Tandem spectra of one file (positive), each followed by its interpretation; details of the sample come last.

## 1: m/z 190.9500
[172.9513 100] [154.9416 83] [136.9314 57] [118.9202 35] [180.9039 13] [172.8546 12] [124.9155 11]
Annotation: Likely inorganic or metal-containing ion. It comes off at 282 s.

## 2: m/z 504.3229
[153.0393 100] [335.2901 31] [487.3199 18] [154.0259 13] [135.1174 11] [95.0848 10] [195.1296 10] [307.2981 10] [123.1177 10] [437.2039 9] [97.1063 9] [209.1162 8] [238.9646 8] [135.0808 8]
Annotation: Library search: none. No formula scored well. Fragments with one fitting formula: 135.1174 C10H15+, 123.1177 C9H15+. It comes off at 641 s.

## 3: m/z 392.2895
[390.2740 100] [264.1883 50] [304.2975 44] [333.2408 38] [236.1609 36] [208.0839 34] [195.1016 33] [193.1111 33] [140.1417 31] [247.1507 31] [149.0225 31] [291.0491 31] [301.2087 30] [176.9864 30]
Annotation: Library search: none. Tentative formulas, best first: C22H38N3O3+, score 0.14. Fragments with one fitting formula: 140.1417 C9H18N+. It comes off at 689 s.

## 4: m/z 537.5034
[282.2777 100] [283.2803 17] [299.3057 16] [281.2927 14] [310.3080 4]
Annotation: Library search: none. Tentative formulas, best first: C33H65N2O3+, score 0.18. It comes off at 724 s.

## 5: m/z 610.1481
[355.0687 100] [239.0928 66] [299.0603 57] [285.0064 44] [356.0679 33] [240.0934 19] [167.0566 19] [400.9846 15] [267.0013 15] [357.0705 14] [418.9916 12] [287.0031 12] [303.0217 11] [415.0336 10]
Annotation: Likely siloxane background ion. It comes off at 728 s.

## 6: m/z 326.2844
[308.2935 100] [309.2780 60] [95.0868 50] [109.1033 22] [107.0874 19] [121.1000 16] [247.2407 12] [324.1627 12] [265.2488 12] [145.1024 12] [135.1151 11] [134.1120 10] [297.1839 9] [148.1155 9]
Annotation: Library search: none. No formula scored well. Fragments with one fitting formula: 107.0874 C8H11+, 95.0868 C7H11+. It comes off at 732 s.

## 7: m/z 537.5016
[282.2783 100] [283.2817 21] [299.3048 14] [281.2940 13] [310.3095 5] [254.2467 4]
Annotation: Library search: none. Tentative formulas, best first: C33H65N2O3+, score 0.41. It comes off at 735 s.

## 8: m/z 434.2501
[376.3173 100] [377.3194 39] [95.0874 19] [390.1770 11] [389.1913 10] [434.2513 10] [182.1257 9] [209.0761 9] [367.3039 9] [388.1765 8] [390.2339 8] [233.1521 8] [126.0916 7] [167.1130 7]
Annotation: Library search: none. No formula scored well. Mass differences fit C2H7N to 389.1913. Fragments with one fitting formula: 95.0874 C7H11+. It comes off at 767 s.

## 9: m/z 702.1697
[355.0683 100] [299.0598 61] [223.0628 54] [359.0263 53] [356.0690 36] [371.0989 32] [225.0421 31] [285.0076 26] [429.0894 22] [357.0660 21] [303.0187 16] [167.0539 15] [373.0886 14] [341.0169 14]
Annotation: Likely siloxane background ion. It comes off at 772 s.

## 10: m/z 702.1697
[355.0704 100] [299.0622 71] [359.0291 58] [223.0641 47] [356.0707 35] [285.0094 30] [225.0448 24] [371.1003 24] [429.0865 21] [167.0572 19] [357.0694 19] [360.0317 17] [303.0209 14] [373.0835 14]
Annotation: Likely siloxane background ion. It comes off at 773 s.

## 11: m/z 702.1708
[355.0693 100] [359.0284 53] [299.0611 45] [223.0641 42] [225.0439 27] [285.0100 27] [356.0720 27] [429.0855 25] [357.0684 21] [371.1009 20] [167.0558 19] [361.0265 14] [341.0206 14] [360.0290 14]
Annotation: Likely siloxane background ion. It comes off at 775 s.

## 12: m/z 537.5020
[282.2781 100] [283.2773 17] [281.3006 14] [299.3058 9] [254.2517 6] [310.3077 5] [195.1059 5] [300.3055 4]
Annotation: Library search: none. Tentative formulas, best first: C33H65N2O3+, score 0.13. It comes off at 782 s.

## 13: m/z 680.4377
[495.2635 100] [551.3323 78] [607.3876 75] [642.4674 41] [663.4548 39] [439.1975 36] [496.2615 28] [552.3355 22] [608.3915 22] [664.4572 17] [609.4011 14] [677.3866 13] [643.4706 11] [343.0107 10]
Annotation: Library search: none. Tentative formulas, best first: C37H62NO10+, score 0.09. It comes off at 793 s.

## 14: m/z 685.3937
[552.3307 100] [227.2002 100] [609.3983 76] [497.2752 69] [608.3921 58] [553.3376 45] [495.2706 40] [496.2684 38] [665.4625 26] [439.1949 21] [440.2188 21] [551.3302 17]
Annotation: Likely siloxane background ion. This scan alone may not settle the call. It comes off at 796 s.

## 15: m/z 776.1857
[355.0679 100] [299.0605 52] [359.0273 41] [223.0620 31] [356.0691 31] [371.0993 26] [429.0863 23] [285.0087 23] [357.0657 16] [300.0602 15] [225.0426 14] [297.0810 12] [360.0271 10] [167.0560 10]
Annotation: Likely siloxane background ion. It comes off at 804 s.

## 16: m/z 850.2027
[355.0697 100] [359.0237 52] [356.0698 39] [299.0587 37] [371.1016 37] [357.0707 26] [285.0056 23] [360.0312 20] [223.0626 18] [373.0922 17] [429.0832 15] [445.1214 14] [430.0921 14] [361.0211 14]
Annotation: Likely siloxane background ion. It comes off at 806 s.

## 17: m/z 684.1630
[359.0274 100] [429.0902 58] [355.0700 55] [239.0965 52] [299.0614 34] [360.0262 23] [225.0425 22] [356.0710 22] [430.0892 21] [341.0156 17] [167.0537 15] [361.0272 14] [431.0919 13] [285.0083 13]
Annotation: Likely siloxane background ion. It comes off at 821 s.

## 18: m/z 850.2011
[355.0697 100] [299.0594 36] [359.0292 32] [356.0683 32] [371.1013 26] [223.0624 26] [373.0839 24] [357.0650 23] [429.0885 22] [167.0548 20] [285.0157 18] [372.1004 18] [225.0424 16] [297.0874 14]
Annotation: Likely siloxane background ion. It comes off at 840 s.

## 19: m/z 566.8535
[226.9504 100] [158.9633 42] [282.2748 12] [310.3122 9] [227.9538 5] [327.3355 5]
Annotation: Likely inorganic or metal-containing ion. This scan alone may not settle the call. It comes off at 851 s.

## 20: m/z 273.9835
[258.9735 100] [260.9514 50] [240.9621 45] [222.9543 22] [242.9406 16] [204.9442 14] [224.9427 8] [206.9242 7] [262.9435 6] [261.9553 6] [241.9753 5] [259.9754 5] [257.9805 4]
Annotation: Likely inorganic or metal-containing ion. It comes off at 1077 s.

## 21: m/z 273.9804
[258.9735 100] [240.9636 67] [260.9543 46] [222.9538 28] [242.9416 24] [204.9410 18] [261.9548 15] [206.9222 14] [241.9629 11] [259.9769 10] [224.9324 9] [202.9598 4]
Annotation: Likely inorganic or metal-containing ion. It comes off at 1080 s.

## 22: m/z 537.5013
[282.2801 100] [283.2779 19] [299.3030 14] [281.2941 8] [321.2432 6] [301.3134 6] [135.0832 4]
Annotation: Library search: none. Tentative formulas, best first: C33H65N2O3+, score 0.54. The first would be C33H64N2O3 as [M+H]+. If C33H65N2O3+: fragments: 301.3134 C19H41O2+, 299.3030 C18H39N2O+, 282.2801 C18H36NO+, 281.2941 C18H37N2+. It comes off at 1165 s.

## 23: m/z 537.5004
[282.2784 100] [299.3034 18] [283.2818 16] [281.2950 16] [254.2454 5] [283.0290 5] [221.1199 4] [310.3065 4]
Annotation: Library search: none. Tentative formulas, best first: C33H65N2O3+, score 0.62. The first would be C33H64N2O3 as [M+H]+. If C33H65N2O3+: assigned ions: 299.3034 C18H39N2O+, 282.2784 C18H36NO+, 281.2950 C18H37N2+, 254.2454 C16H32NO+. It comes off at 1182 s.

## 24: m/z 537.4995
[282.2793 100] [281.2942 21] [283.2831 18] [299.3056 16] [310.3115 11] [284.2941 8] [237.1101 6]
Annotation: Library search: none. Tentative formulas, best first: C33H65N2O3+, score 0.62. The first would be C33H64N2O3 as [M+H]+. If C33H65N2O3+: peaks explained: 310.3115 C20H40NO+, 299.3056 C18H39N2O+, 284.2941 C18H38NO+, 282.2793 C18H36NO+, 281.2942 C18H37N2+. It comes off at 1196 s.

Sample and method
Source given for the study: Colostethus panamansis
Mass spectrometer: maXis
Setting: ventral skin
Extract: ethyl acetate
Medium: R2A broth
Study: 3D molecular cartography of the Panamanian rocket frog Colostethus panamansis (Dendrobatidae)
Keywords: Colostethus panamansis, 3D molecular cartography, skin-associated bacteria
